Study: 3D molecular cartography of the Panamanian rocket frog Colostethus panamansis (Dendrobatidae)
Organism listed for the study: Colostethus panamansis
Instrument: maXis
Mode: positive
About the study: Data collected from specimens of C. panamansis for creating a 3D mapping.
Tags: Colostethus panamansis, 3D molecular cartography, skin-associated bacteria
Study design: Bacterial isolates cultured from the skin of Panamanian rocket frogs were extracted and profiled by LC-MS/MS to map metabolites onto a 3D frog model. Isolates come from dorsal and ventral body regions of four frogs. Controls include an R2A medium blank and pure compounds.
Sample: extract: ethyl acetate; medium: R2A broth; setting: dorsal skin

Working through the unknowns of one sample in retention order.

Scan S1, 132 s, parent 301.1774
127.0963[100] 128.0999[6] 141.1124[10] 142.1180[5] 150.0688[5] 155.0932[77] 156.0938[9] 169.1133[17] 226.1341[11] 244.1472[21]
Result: No formula scored well. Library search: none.

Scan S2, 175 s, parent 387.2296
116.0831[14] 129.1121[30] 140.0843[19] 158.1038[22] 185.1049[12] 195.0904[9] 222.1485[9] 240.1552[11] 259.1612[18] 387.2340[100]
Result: No formula scored well. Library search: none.

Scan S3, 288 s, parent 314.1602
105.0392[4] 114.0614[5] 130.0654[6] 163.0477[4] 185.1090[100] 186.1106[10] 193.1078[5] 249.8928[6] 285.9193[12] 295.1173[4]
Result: No formula scored well. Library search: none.

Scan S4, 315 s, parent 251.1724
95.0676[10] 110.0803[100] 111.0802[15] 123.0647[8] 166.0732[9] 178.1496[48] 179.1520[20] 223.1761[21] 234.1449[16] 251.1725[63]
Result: Losses from the precursor: NH3 to 234.1449, CO to 223.1761. No formula scored well. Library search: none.

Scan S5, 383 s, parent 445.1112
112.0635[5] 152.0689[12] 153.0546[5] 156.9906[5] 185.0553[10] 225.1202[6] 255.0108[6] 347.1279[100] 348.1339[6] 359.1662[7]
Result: Ranked ion formulas (unconfirmed): C14H25N2O12S+ 0.09. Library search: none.

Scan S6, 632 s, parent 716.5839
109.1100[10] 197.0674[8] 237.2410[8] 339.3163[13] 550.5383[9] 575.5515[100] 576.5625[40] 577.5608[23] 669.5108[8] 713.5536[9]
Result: Ranked ion formulas (unconfirmed): C44H78NO6+ 0.41. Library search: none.

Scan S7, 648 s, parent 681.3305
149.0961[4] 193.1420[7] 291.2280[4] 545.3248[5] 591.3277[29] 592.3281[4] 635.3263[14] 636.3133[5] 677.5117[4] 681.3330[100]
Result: Losses from the precursor: CH3NO to 636.3133, CH2O2 to 635.3263. No formula scored well. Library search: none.

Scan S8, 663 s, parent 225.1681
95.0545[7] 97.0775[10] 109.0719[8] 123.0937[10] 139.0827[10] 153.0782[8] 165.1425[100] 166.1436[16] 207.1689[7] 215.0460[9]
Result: No formula scored well. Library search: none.

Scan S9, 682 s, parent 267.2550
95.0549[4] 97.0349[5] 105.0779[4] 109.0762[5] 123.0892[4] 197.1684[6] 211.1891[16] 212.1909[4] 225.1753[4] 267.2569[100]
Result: No formula scored well. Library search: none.

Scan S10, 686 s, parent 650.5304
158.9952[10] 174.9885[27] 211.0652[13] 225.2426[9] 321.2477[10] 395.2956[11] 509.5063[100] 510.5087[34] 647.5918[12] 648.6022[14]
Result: Losses from the precursor: C2H8NO4P to 509.5063. No formula scored well. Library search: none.

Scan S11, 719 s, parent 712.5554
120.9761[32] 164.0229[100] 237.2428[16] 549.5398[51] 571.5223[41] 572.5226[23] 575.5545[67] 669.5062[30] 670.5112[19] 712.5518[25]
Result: Losses from the precursor: C3H6 to 670.5112. No formula scored well. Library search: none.

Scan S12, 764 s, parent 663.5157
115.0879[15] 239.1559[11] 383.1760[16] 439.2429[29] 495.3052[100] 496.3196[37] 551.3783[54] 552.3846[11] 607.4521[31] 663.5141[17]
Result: Losses from the precursor: C4H8 to 607.4521. By mass alone: 115.0879 C5H11N2O+. No formula scored well. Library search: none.

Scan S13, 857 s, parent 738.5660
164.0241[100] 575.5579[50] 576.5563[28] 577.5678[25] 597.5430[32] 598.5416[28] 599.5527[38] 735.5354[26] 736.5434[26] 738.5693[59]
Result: Losses from the precursor: C2H8NO4P to 597.5430. Ranked ion formulas (unconfirmed): C46H76NO6+ 0.32. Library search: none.

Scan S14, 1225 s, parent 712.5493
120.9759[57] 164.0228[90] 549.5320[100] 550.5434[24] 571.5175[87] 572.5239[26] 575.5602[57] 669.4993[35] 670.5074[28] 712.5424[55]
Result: Losses from the precursor: C3H6 to 670.5074. No formula scored well. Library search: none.
